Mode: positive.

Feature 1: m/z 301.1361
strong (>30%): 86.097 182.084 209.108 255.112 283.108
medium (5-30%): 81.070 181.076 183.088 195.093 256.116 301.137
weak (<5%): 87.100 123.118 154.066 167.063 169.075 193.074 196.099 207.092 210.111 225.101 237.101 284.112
Probably not a sample metabolite as such: calcium adduct ion, CaC11H25N4OS+. Retention time: 3.9 min.

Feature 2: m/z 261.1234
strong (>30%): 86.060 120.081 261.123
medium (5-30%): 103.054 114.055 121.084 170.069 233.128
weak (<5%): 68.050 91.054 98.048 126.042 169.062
Tentatively cyclo(Phe-4-Hyp), O=C1C(Cc2ccccc2)N=C(O)C2CC(O)CN12 (C14H16N2O3, [M+H]+). Class: Carboxylic acids and derivatives. Retention time: 4.0 min.
Annotated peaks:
- m/z 261.123 precursor
- m/z 170.069 C7H10N2O3+•
- m/z 120.081 C8H10N+ loss of C6H7NO3
- m/z 114.055 C5H8NO2+ loss of C9H9NO
- m/z 103.054 C8H7+ loss of C6H10N2O3
- m/z 86.060 C4H8NO+ loss of C10H9NO2
Candidates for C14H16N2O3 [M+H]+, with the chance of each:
- cyclo(Phe-4-Hyp), O=C1C(Cc2ccccc2)N=C(O)C2CC(O)CN12: 0.57
- cyclo(-L-Phe-D-6-Hyp), O=C1C(Cc2ccccc2)N=C(O)C2(O)CCCN12: 0.10
- not listed: 0.33

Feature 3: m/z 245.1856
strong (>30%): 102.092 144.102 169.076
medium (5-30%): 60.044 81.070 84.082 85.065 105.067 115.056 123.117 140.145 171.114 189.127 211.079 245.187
Ion formula probably C12H25N2O3+. Class: Carboxylic acids and derivatives. Retention time: 4.0 min.
Annotated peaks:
- m/z 245.187 precursor
- m/z 171.114 C8H15N2O2+ loss of C4H10O
- m/z 144.102 C7H14NO2+ loss of C5H11NO
- m/z 123.117 C9H15+ loss of C3H10N2O3
- m/z 105.067 C3H9N2O2+ loss of C9H16O
- m/z 102.092 C5H12NO+ loss of C7H13NO2
- m/z 85.065 C5H9O+ loss of C7H16N2O2
- m/z 84.082 C5H10N+ loss of C7H15NO3
- m/z 81.070 C6H9+ loss of C6H16N2O3
- m/z 60.044 C2H6NO+ loss of C10H19NO2

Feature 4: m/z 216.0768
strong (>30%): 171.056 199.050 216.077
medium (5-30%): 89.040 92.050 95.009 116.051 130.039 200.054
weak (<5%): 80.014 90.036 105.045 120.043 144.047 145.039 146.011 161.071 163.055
Tentatively 3-(4-oxo-3H-quinazolin-2-yl)prop-2-enamide, NC(=O)C=Cc1nc2ccccc2c(=O)[nH]1 (C11H9N3O2, [M+H]+). Class: Diazanaphthalenes. Retention time: 4.0 min.
Annotated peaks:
- m/z 216.077 precursor
- m/z 199.050 C11H7N2O2+ loss of NH3
- m/z 171.056 C10H7N2O+ loss of CH3NO
- m/z 116.051 C8H6N+ loss of C3H4N2O2
- m/z 92.050 C6H6N+ loss of C5H4N2O2
Candidates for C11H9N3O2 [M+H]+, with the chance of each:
- 3-(4-oxo-3H-quinazolin-2-yl)prop-2-enamide, NC(=O)C=Cc1nc2ccccc2c(=O)[nH]1: 0.54
- 3-(4-oxoquinazolin-3-yl)prop-2-enamide, NC(=O)C=Cn1cnc2ccccc2c1=O: 0.06
- N-[(Z)-2-(4-oxo-3H-quinazolin-2-yl)ethenyl]formamide, O=CNC=Cc1nc2ccccc2c(=O)[nH]1: 0.03
- not listed: 0.37

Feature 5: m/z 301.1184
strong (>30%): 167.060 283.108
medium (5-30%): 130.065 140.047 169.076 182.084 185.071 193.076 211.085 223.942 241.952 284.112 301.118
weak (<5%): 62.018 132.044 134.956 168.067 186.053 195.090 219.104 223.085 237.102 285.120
Tentatively 3,4,5-trihydroxy-1-(9H-pyrido[3,4-b]indol-1-yl)pentan-1-one, O=C(CC(O)C(O)CO)c1nccc2c1[nH]c1ccccc12 (C16H16N2O4, [M+H]+). Class: Harmala alkaloids. Retention time: 4.1 min.
Annotated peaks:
- m/z 301.118 precursor
- m/z 283.108 C16H15N2O3+ loss of H2O
- m/z 211.085 C10H13NO4+•
- m/z 193.076 C13H9N2+ loss of C3H8O4
- m/z 185.071 C11H9N2O+ loss of C5H8O3
- m/z 169.076 C11H9N2+ loss of C5H8O4
- m/z 130.065 C9H8N+ loss of C7H9NO4
Candidates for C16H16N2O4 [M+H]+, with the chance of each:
- 3,4,5-trihydroxy-1-(9H-pyrido[3,4-b]indol-1-yl)pentan-1-one, O=C(CC(O)C(O)CO)c1nccc2c1[nH]c1ccccc12: 0.55
- not listed: 0.45

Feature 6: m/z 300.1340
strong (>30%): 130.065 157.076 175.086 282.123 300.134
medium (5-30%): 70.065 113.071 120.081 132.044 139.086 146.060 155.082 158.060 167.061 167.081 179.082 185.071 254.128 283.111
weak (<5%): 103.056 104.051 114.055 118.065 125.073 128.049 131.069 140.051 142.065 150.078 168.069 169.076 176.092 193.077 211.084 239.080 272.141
The ion is C16H18N3O3+. Retention time: 4.1 min.
Annotated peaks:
- m/z 300.134 precursor
- m/z 283.111 C16H15N2O3+ loss of NH3
- m/z 185.071 C11H9N2O+ loss of C5H9NO2
- m/z 179.082 C9H11N2O2+ loss of C7H7NO
- m/z 175.086 C10H11N2O+ loss of C6H7NO2
- m/z 167.061 C11H7N2+ loss of C5H11NO3
- m/z 158.060 C10H8NO+ loss of C6H10N2O2
- m/z 157.076 C10H9N2+ loss of C6H9NO3
- m/z 155.082 C7H11N2O2+ loss of C9H7NO
- m/z 146.060 C9H8NO+ loss of C7H10N2O2
- m/z 139.086 C7H11N2O+ loss of C9H7NO2
- m/z 132.044 C8H6NO+ loss of C8H12N2O2
- m/z 130.065 C9H8N+ loss of C7H10N2O3
- m/z 128.049 C9H6N+ loss of C7H12N2O3
- m/z 120.081 C8H10N+ loss of C8H8N2O3
- m/z 113.071 C5H9N2O+ loss of C11H9NO2
- m/z 70.065 C4H8N+

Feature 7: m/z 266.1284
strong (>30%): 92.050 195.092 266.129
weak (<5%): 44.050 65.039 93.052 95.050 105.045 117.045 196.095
Ion formula probably C16H16N3O+. Retention time: 4.1 min.
Annotated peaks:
- m/z 266.129 precursor
- m/z 195.092 C13H11N2+ loss of C3H5NO
- m/z 117.045 C7H5N2+ loss of C9H11NO
- m/z 105.045 C6H5N2+ loss of C10H11NO
- m/z 95.050 C6H7O+ loss of C10H9N3
- m/z 92.050 C6H6N+ loss of C10H10N2O

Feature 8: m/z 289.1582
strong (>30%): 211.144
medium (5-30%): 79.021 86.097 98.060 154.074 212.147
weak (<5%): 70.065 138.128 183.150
Candidate ion formulas, none certain: C13H25N2O3S+ 0.82. The first would be C13H24N2O3S as [M+H]+. Under C13H25N2O3S+: fragment formulas: 211.144 C11H19N2O2+, 98.060 C5H8NO+, 86.097 C5H12N+, 79.021 C2H7OS+. Retention time: 4.1 min.

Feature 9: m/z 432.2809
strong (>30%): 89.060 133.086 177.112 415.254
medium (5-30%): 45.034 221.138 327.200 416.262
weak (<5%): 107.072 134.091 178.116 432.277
Likely Nonaethylene glycol, OCCOCCOCCOCCOCCOCCOCCOCCOCCO (C18H38O10, [M+NH4]+). Class: Organooxygen compounds. Retention time: 4.2 min.
Annotated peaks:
- m/z 415.254 C18H39O10+ loss of NH3
- m/z 177.112 C8H17O4+ (piece *CCOCCOCCOCCO)
- m/z 133.086 C6H13O3+ (piece *CCOCCOCCO)
- m/z 89.060 C4H9O2+ (piece *CCOCCO)
- m/z 45.034 C2H5O+
Candidates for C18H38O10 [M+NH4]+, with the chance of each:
- Nonaethylene glycol, OCCOCCOCCOCCOCCOCCOCCOCCOCCO: 0.86
- not listed: 0.14

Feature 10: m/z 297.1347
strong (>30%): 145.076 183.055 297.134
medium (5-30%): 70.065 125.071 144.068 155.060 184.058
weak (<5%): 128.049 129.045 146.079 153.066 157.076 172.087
Tentatively O=C1NC(Cc2ncnc3ccccc23)C(=O)N2CCCC12 or a related isomer (C16H16N4O2, [M+H]+). Class: Carboxylic acids and derivatives. Retention time: 4.2 min.
Annotated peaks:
- m/z 297.134 precursor
- m/z 172.087 C10H10N3+ loss of C6H7NO2
- m/z 157.076 C10H9N2+ loss of C6H8N2O2
- m/z 155.060 C10H7N2+ loss of C6H10N2O2
- m/z 145.076 C9H9N2+ loss of C7H8N2O2
- m/z 128.049 C9H6N+ loss of C7H11N3O2
- m/z 125.071 C6H9N2O+ loss of C10H8N2O
- m/z 70.065 C4H8N+
Candidates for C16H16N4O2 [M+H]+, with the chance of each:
- O=C1NC(Cc2ncnc3ccccc23)C(=O)N2CCCC12: 0.64
- not listed: 0.36

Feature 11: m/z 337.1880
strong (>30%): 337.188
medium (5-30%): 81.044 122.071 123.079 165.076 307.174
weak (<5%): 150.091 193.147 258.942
Low-mass fragments fit 122.071 C6H8N3+, 81.044 C4H5N2+. Retention time: 4.3 min.

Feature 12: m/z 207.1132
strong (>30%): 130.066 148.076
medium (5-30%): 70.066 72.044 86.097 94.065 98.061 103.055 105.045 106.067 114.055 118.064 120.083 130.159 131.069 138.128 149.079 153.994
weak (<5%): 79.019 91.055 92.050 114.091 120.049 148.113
Ion C11H15N2O2+, likely [M+H]+ of C11H14N2O2; structure open. Retention time: 4.3 min.
Annotated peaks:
- m/z 148.076 C9H10NO+ loss of C2H5NO
- m/z 130.066 C9H8N+ loss of C2H7NO2
- m/z 114.055 C5H8NO2+ loss of C6H7N
- m/z 105.045 C6H5N2+ loss of C5H10O2
- m/z 103.055 C8H7+ loss of C3H8N2O2
- m/z 98.061 C5H8NO+ loss of C6H7NO
- m/z 94.065 C6H8N+ loss of C5H7NO2
- m/z 92.050 C6H6N+ loss of C5H9NO2
- m/z 86.097 C5H12N+ loss of C6H3NO2
- m/z 79.019 C5H3O+ loss of C6H12N2O
- m/z 72.044 C3H6NO+ loss of C8H9NO
- m/z 70.066 C4H8N+ loss of C7H7NO2
Candidates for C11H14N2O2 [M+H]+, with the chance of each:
- N-Acetylkynuramine, CC(=O)NCCC(=O)c1ccccc1N: 0.45
- not listed: 0.55

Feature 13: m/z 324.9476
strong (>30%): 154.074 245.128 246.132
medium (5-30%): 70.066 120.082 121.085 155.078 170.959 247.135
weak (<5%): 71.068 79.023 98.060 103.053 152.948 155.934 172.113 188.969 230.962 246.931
Reads as inorganic or metal-containing ion. This scan alone may not settle the call. Retention time: 4.6 min.

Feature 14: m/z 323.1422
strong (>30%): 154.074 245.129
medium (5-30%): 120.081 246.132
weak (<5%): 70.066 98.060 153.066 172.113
Low-mass fragments fit 120.081 C8H10N+. Often a marker: 120.081 (phenylalanine immonium); isomers are possible. Candidate ion formulas, none certain: C16H23N2O3S+ 0.39. Retention time: 4.6 min.

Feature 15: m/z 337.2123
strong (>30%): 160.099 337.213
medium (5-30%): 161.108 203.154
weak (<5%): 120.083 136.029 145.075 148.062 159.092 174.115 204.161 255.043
Candidate ion formulas, none certain: C18H29N2O4+ 0.61. The first would be C18H28N2O4 as [M+H]+. Under C18H29N2O4+: peaks explained: 204.161 C10H22NO3+, 203.154 C13H19N2+, 161.108 C10H13N2+, 159.092 C10H11N2+. Retention time: 4.6 min.

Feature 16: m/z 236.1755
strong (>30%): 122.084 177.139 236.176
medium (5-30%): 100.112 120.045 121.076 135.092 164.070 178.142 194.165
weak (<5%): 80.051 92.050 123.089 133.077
Ion formula probably C13H22N3O+. Retention time: 4.7 min.
Annotated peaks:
- m/z 236.176 precursor
- m/z 194.165 C11H20N3+ loss of C2H2O
- m/z 177.139 C11H17N2+ loss of C2H5NO
- m/z 135.092 C8H11N2+ loss of C5H11NO
- m/z 122.084 C7H10N2+•
- m/z 121.076 C7H9N2+ loss of C6H13NO
- m/z 120.045 C7H6NO+ loss of C6H16N2
- m/z 100.112 C6H14N+ loss of C7H8N2O
- m/z 92.050 C6H6N+ loss of C7H16N2O

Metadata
Species: Streptomyces sp. BRA-346
Acquired on: ESI-qQTOF Impact II
Medium: A1 medium
Treatment: no elicitor (control)
Data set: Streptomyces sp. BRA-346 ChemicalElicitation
